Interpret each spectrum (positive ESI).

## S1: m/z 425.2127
m/z 81.0704,3|89.0601,6 = C4H9O2+|95.0858,5 = C7H11+|101.0600,100 = C5H9O2+|102.0629,3|107.0857,3|109.1013,3|117.0911,5 = C6H13O2+|125.0961,3|133.0860,3|159.1014,3|181.0834,4 = C8H14NaO3+|197.0782,3|211.0938,6 = C9H16NaO4+|237.1092,3|267.1197,5 = C12H20NaO5+|281.1379,6 = C15H21O5+|425.2133,93 = C20H34NaO8+ precursor.
Call: Best ion formula, uncertain: C20H34NaO8+. This scan alone may not settle the call. (p = 0.73). Observed at 4.1 min.
Candidates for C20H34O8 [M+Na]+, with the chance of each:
- Botcinolide, CCCCC(O)C=CC(=O)OC1C(C)OC(=O)C(C)C(O)C(C)(O)C(O)C1C: 14%
- not listed: 86%

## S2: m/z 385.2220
m/z 81.0704,12 = C6H9+|83.0860,33 = C6H11+|95.0859,100 = C7H11+|97.1015,40 = C7H13+|107.0857,14 = C8H11+|109.1014,30 = C8H13+|111.0806,18 = C7H11O+|125.0961,55 = C8H13O+|159.1015,13 = C8H15O3+|171.1014,9 = C9H15O3+|175.0963,21 = C8H15O4+|189.1119,43 = C9H17O4+|193.0163,20|213.1116,10 = C11H17O4+|227.1273,26 = C12H19O4+|239.0215,23|284.2578,9|385.2208,72 = C20H33O7+ precursor.
Call: Best ion formula, uncertain: C20H33O7+. This ion alone may not settle the call. (p = 0.84). Observed at 4.1 min.

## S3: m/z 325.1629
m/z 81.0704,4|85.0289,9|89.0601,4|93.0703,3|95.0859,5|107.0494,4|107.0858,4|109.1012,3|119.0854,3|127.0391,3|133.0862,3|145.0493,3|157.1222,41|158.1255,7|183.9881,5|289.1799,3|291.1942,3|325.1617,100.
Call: Fragments with one fitting formula: 127.0391 C6H7O3+, 119.0854 C9H11+, 109.1012 C8H13+, 107.0858 C8H11+, 107.0494 C7H7O+, 95.0859 C7H11+, 93.0703 C7H9+, 89.0601 C4H9O2+, 85.0289 C4H5O2+, 81.0704 C6H9+. Tentative formulas, best first: C17H25O6+ (score 0.19, explains 77%). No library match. Observed at 4.1 min.

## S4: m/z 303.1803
m/z 81.0704,13 = C6H9+|83.0860,7 = C6H11+|87.0445,69 = C4H7O2+|93.0703,11 = C7H9+|95.0859,15 = C7H11+|97.0651,15 = C6H9O+|107.0858,15 = C8H11+|109.1014,8 = C8H13+|115.0392,100 = C5H7O3+|133.0495,12 = C5H9O4+|135.1168,59 = C10H15+|136.1200,8|137.0596,13 = C8H9O2+|153.1272,97 = C10H17O+|154.1307,13|171.1378,35 = C10H19O2+|199.1117,12 = C14H15O+|217.1428,15 = C11H21O4+ (loss of C4H6O2).
Call: Likely formula C15H26O6 ([M+H]+, ion C15H27O6+). (p = 0.80). Observed at 4.1 min.

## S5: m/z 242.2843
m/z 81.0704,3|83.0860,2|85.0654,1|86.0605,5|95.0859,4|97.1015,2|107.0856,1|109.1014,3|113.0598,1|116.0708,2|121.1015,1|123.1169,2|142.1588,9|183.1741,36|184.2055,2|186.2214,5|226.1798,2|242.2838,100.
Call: Ion formula C16H36N+; adduct and structure open. Observed at 4.1 min.

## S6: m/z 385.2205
m/z 81.0704,16 = C6H9+|83.0860,36 = C6H11+|95.0859,41 = C7H11+|97.1016,32 = C7H13+|107.0857,18 = C8H11+|109.1014,30 = C8H13+|111.0806,18 = C7H11O+|112.0760,14|125.0961,46 = C8H13O+|175.0964,16 = C8H15O4+|189.1118,39 = C9H17O4+|193.0163,22|227.1310,14|239.0215,34|266.2109,19|282.2423,100|283.2458,23|385.2251,29 = C20H33O7+ precursor.
Call: Best ion formula, uncertain: C20H33O7+. This ion alone may not settle the call. (p = 0.69). Observed at 4.2 min.

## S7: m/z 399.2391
m/z 81.0704,24 = C6H9+|83.0860,47 = C6H11+|93.0702,18 = C7H9+|95.0859,20 = C7H11+|97.1015,74 = C7H13+|107.0858,29 = C8H11+|109.1014,100 = C8H13+|111.0807,19 = C7H11O+|119.0856,17 = C9H11+|125.0961,93 = C8H13O+|171.1020,15 = C9H15O3+|173.1173,24 = C9H17O3+|189.1120,70 = C9H17O4+|227.1311,46|291.1950,16 = C18H27O3+|365.2318,19|383.2447,21|399.2375,80 = C21H35O7+ precursor.
Call: Likely formula C21H34O7 ([M+H]+, ion C21H35O7+). (p = 0.71). Observed at 4.2 min.

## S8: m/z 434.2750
m/z 81.0703,8 = C6H9+|83.0860,12 = C6H11+|97.1015,30 = C7H13+|107.0857,12 = C8H11+|109.1014,52 = C8H13+|125.0961,50 = C8H13O+|155.1065,10 = C9H15O2+|171.1014,12 = C9H15O3+|173.1171,26 = C9H17O3+|189.1119,56 = C9H17O4+|227.1274,100 = C12H19O4+|228.1309,16|229.1431,79 = C12H21O4+|230.1464,13|245.1379,84 = C12H21O5+|246.1414,12|399.2371,69 = C21H35O7+ (loss of H2O + NH3)|400.2407,20.
Call: Likely formula C21H36O8 ([M+NH4]+, ion C21H40NO8+). (p = 0.99). Observed at 4.2 min.

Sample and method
Source given for the study: environmental samples
MS platform: Q Exactive
Study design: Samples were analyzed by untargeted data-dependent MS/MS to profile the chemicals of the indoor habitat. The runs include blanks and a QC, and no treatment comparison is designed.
Setting: roommates apartment
Material: surface swab
Extract: 50% ethanol swab
Project: MS Human Habitat Group 4
Accession: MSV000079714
